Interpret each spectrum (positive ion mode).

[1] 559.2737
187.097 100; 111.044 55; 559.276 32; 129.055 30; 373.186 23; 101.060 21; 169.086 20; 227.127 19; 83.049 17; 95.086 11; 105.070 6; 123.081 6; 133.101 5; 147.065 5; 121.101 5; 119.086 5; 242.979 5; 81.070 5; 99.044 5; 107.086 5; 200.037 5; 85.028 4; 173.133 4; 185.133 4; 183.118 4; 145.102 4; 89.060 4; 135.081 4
Low-mass fragments fit 147.065 C6H11O4+, 133.101 C10H13+, 129.055 C6H9O3+, 123.081 C8H11O+, 121.101 C9H13+, 111.044 C6H7O2+, 105.070 C8H9+, 101.060 C5H9O2+, 95.086 C7H11+, 83.049 C5H7O+. Tentative formulas, best first: C27H43O12+ (score 0.32, explains 94%); C25H44NaO12+ (score 0.22, explains 94%). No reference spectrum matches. Observed at 8.7 min.

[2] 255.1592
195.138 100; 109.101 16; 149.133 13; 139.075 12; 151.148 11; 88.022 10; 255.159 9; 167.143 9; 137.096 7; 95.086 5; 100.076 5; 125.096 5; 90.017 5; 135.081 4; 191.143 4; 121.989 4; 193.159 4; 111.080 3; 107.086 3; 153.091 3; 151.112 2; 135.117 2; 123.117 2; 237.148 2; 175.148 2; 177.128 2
Ion C14H23O4+, likely [M+H]+ of C14H22O4; structure open. Confidence 0.90. Observed at 8.4 min.
Assigned peaks: 95.086 = C7H11+; 109.101 = C8H13+; 125.096 = C8H13O+; 135.081 = C9H11O+; 137.096 = C9H13O+; 139.075 = C8H11O2+; 149.133 = C11H17+; 151.148 = C11H19+; 167.143 = C11H19O+ loss of C3H4O3; 191.143 = C13H19O+ loss of CH2O2 + H2O; 195.138 = C12H19O2+ loss of C2H4O2; 255.159 = C14H23O4+ precursor

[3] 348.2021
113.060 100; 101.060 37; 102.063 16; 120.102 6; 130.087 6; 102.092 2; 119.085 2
Best ion formula, uncertain: C16H30NO7+. Confidence 0.65. Observed at 8.6 min.
Assigned peaks: 101.060 = C5H9O2+; 113.060 = C6H9O2+; 120.102 = C5H14NO2+; 130.087 = C6H12NO2+

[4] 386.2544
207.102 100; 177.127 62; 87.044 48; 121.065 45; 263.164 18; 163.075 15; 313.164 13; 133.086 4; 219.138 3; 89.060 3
[M+NH4]+ of C20H32O6, probably Cc1cc(CCC(=O)OCCOCCOCCO)cc(C(C)(C)C)c1O. Class: Benzene and substituted derivatives. Confidence 0.80. Observed at 8.8 min.
Possible structures for C20H32O6 [M+NH4]+ (probability): Cc1cc(CCC(=O)OCCOCCOCCO)cc(C(C)(C)C)c1O, p=0.80; none of these, p=0.20
Assigned peaks: 87.044 = C4H7O2+; 121.065 = C8H9O+; 133.086 = C6H13O3+ from *CCOCCOCCO; 163.075 = C10H11O2+; 177.127 = C12H17O+ from *Cc1cc(C)c(O)c(C(C)(C)C)c1; 207.102 = C12H15O3+; 313.164 = C16H25O6+ from *c1cc(CCC(=O)OCCOCCOCCO)cc(C)c1O

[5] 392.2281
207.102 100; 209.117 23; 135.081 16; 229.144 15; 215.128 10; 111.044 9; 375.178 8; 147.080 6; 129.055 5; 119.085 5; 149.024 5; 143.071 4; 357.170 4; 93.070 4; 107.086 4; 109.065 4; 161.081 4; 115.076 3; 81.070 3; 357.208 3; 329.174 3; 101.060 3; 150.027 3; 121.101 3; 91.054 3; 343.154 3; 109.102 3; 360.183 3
Best ion formula, uncertain: C18H34NO8+. The call may need more than this one scan. Confidence 0.56. Observed at 8.7 min.
Assigned peaks: 93.070 = C7H9+; 111.044 = C6H7O2+; 119.085 = C9H11+; 129.055 = C6H9O3+; 135.081 = C9H11O+; 143.071 = C7H11O3+; 147.080 = C10H11O+; 149.024 = C8H5O3+; 207.102 = C12H15O3+; 209.117 = C12H17O3+; 215.128 = C11H19O4+; 229.144 = C12H21O4+

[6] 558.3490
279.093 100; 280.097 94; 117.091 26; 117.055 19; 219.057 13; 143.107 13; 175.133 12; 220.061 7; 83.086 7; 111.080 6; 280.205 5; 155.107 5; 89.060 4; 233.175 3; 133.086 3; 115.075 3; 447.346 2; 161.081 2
Ion C25H52NO12+, likely [M+NH4]+ of C25H48O12; structure open. Observed at 8.3 min.

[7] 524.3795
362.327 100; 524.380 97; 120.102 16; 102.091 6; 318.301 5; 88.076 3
Neutral losses: C6H10O5 to 362.327. Tentative formulas, best first: C26H54NO9+ (score 0.86, explains 100%). Under C26H54NO9+: main product ions: 362.327 C20H44NO4+, 318.301 C18H40NO3+. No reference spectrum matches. Observed at 8.7 min.

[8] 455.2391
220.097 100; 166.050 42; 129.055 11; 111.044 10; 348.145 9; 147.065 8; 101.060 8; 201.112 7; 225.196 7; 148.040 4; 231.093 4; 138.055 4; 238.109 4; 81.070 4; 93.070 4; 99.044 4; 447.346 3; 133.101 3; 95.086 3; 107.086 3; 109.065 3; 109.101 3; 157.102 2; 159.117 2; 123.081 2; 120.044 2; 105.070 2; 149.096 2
Ion C22H35N2O8+, likely [M+NH4]+ of C22H31NO8; structure open. Confidence 0.79. Observed at 8.5 min.
Assigned peaks: 101.060 = C5H9O2+; 111.044 = C6H7O2+; 129.055 = C6H9O3+; 147.065 = C6H11O4+; 148.040 = C8H6NO2+; 166.050 = C8H8NO3+; 201.112 = C10H17O4+; 220.097 = C12H14NO3+; 225.196 = C13H25N2O+; 231.093 = C16H11N2+

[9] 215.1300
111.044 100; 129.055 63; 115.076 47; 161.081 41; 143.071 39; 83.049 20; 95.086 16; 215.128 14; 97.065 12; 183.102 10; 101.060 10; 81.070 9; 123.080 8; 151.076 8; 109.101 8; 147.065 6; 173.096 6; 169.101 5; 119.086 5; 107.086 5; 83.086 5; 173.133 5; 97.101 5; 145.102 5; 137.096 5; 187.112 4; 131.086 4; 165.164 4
Ion C11H19O4+, likely [M+H]+ of C11H18O4; structure open. Confidence 0.74. Observed at 8.7 min.
Assigned peaks: 81.070 = C6H9+; 83.049 = C5H7O+; 83.086 = C6H11+; 95.086 = C7H11+; 97.065 = C6H9O+; 97.101 = C7H13+; 101.060 = C5H9O2+; 107.086 = C8H11+; 109.101 = C8H13+; 111.044 = C6H7O2+; 115.076 = C6H11O2+; 119.086 = C9H11+ loss of C2H8O4; 123.080 = C8H11O+ loss of C3H8O3; 129.055 = C6H9O3+ loss of C5H10O; 137.096 = C9H13O+ loss of C2H6O3; 143.071 = C7H11O3+ loss of C4H8O; 147.065 = C6H11O4+ loss of C5H8; 151.076 = C9H11O2+ loss of C2H8O2; 161.081 = C7H13O4+ loss of C4H6; 183.102 = C10H15O3+ loss of CH4O; 215.128 = C11H19O4+ precursor

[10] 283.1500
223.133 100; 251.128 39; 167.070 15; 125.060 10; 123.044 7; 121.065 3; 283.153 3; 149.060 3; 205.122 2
Formula: undetermined. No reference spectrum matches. Observed at 8.6 min.

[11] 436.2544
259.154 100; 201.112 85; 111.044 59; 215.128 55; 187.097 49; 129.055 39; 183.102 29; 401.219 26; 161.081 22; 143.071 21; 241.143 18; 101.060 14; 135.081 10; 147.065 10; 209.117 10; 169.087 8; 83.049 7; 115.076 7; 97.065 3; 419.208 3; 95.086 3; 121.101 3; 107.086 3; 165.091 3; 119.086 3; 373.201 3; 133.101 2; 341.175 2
[M+NH4]+ of C20H34O9; probably (AA-BD)2 linear, O=C(O)CCCCC(=O)OCCCCOC(=O)CCCCC(=O)OCCCCO or a near isomer. Confidence 0.86. Observed at 8.6 min.
Assigned peaks: 83.049 = C5H7O+; 101.060 = C5H9O2+; 111.044 = C6H7O2+; 115.076 = C6H11O2+; 129.055 = C6H9O3+; 135.081 = C9H11O+; 143.071 = C7H11O3+; 147.065 = C6H11O4+; 161.081 = C7H13O4+; 169.087 = C9H13O3+; 183.102 = C10H15O3+; 187.097 = C9H15O4+; 201.112 = C10H17O4+; 209.117 = C12H17O3+; 215.128 = C11H19O4+; 241.143 = C13H21O4+; 259.154 = C13H23O5+; 401.219 = C20H33O8+ loss of H2O + NH3

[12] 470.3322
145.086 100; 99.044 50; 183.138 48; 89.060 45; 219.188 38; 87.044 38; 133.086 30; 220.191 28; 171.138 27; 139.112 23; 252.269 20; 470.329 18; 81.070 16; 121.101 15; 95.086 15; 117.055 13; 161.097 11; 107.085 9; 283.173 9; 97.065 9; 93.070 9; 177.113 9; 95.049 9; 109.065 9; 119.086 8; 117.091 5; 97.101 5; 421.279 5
The ion is C22H48NO9+. This scan alone may not settle the call. Confidence 0.90. Observed at 8.5 min.
Assigned peaks: 81.070 = C6H9+; 87.044 = C4H7O2+; 89.060 = C4H9O2+; 93.070 = C7H9+; 95.049 = C6H7O+; 95.086 = C7H11+; 97.065 = C6H9O+; 97.101 = C7H13+; 99.044 = C5H7O2+; 107.085 = C8H11+; 109.065 = C7H9O+; 117.055 = C5H9O3+; 117.091 = C6H13O2+; 119.086 = C9H11+; 121.101 = C9H13+; 133.086 = C6H13O3+; 139.112 = C9H15O+; 145.086 = C7H13O3+; 161.097 = C11H13O+; 171.138 = C10H19O2+; 177.113 = C8H17O4+; 183.138 = C11H19O2+; 220.191 = C11H26NO3+; 252.269 = C17H34N+; 421.279 = C21H41O8+ loss of CH7NO; 470.329 = C22H48NO9+ precursor

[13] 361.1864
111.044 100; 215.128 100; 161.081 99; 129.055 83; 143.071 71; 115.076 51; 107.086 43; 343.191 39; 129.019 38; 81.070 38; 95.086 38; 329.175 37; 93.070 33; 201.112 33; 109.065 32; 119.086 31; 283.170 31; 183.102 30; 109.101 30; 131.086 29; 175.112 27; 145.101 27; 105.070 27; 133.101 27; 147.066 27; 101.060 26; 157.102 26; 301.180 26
Best ion formula, uncertain: C17H29O8+. May be an in-source fragment. Confidence 0.86. Observed at 8.8 min.
Assigned peaks: 81.070 = C6H9+; 93.070 = C7H9+; 95.086 = C7H11+; 101.060 = C5H9O2+; 105.070 = C8H9+; 107.086 = C8H11+; 109.065 = C7H9O+; 109.101 = C8H13+; 111.044 = C6H7O2+; 115.076 = C6H11O2+; 119.086 = C9H11+; 129.019 = C5H5O4+; 129.055 = C6H9O3+; 131.086 = C10H11+; 133.101 = C10H13+; 143.071 = C7H11O3+; 145.101 = C11H13+; 147.066 = C6H11O4+; 157.102 = C12H13+; 161.081 = C7H13O4+; 175.112 = C12H15O+; 183.102 = C10H15O3+; 201.112 = C10H17O4+; 215.128 = C11H19O4+

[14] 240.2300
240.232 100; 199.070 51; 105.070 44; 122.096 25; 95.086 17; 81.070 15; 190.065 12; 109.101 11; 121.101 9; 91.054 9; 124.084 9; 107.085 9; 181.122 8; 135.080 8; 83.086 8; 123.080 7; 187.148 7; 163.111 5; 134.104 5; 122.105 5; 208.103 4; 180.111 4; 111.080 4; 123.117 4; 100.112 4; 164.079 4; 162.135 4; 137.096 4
Low-mass fragments fit 100.112 C6H14N+. Formula: undetermined. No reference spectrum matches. Observed at 8.6 min.

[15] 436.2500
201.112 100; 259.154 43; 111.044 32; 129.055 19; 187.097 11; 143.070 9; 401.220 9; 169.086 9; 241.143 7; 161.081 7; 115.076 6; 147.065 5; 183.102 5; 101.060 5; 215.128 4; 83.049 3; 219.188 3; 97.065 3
Low-mass fragments fit 169.086 C9H13O3+, 161.081 C7H13O4+, 147.065 C6H11O4+, 143.070 C7H11O3+, 129.055 C6H9O3+, 115.076 C6H11O2+, 111.044 C6H7O2+. Formula: undetermined. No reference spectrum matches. Observed at 8.5 min.

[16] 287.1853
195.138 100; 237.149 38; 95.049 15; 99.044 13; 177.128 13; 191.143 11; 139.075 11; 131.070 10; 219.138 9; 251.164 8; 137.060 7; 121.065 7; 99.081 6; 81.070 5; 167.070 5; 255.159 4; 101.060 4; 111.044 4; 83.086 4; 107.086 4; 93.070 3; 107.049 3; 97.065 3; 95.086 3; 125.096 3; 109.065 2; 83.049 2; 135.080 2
Best ion formula, uncertain: C15H27O5+. Confidence 0.75. Observed at 8.4 min.
Assigned peaks: 81.070 = C6H9+; 95.049 = C6H7O+; 99.044 = C5H7O2+; 99.081 = C6H11O+; 121.065 = C8H9O+; 131.070 = C6H11O3+; 137.060 = C8H9O2+; 139.075 = C8H11O2+; 177.128 = C12H17O+; 191.143 = C13H19O+ loss of C2H8O4; 195.138 = C12H19O2+ loss of C3H8O3; 219.138 = C14H19O2+ loss of CH8O3; 237.149 = C14H21O3+ loss of CH6O2; 251.164 = C15H23O3+ loss of 2 H2O; 255.159 = C14H23O4+ loss of CH4O

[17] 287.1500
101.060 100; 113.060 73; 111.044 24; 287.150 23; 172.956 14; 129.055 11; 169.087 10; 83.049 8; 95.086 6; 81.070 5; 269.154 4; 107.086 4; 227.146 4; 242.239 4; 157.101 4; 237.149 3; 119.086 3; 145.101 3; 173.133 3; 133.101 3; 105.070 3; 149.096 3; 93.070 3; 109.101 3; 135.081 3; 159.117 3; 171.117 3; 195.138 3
Best ion formula, uncertain: C14H23O6+. Confidence 0.52. Observed at 8.7 min.
Assigned peaks: 81.070 = C6H9+; 83.049 = C5H7O+; 95.086 = C7H11+; 101.060 = C5H9O2+; 111.044 = C6H7O2+; 113.060 = C6H9O2+; 129.055 = C6H9O3+; 169.087 = C9H13O3+; 287.150 = C14H23O6+ precursor

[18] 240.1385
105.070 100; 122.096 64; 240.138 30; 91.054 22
[M+H]+ of C16H17NO, probably 2-phenyl-N-(2-phenylethyl)acetamide, O=C(Cc1ccccc1)NCCc1ccccc1. Class: Benzene and substituted derivatives. Confidence 0.72. Observed at 8.4 min.
Possible structures for C16H17NO [M+H]+ (probability): 2-phenyl-N-(2-phenylethyl)acetamide, O=C(Cc1ccccc1)NCCc1ccccc1, p=0.72; none of these, p=0.28
Assigned peaks: 91.054 = C7H7+ benzyl/tropylium; 105.070 = C8H9+ from *CCc1ccccc1; 122.096 = C8H12N+ from *NCCc1ccccc1; 240.138 = C16H18NO+ precursor

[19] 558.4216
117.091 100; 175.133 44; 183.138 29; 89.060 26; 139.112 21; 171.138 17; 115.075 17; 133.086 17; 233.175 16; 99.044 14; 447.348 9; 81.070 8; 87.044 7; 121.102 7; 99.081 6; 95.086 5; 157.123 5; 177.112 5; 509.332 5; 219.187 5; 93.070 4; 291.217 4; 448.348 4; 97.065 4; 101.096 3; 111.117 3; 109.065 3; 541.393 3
Ion C27H60NO10+, likely [M+NH4]+ of C27H56O10; structure open. Class: Organooxygen compounds. Confidence 0.89. Observed at 8.5 min.
Assigned peaks: 81.070 = C6H9+; 87.044 = C4H7O2+; 89.060 = C4H9O2+; 93.070 = C7H9+; 95.086 = C7H11+; 99.044 = C5H7O2+; 99.081 = C6H11O+; 115.075 = C6H11O2+; 117.091 = C6H13O2+; 121.102 = C9H13+; 133.086 = C6H13O3+; 139.112 = C9H15O+; 157.123 = C9H17O2+; 171.138 = C10H19O2+; 175.133 = C9H19O3+; 177.112 = C8H17O4+; 183.138 = C11H19O2+; 233.175 = C12H25O4+; 291.217 = C15H31O5+

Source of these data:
Source given for the study: environmental samples
Mass spectrometer: Q Exactive
Preparation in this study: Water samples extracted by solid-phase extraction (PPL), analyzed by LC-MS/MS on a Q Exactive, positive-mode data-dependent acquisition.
Setting: coral reef, Moorea
Extract: solid-phase extraction (PPL)
Material: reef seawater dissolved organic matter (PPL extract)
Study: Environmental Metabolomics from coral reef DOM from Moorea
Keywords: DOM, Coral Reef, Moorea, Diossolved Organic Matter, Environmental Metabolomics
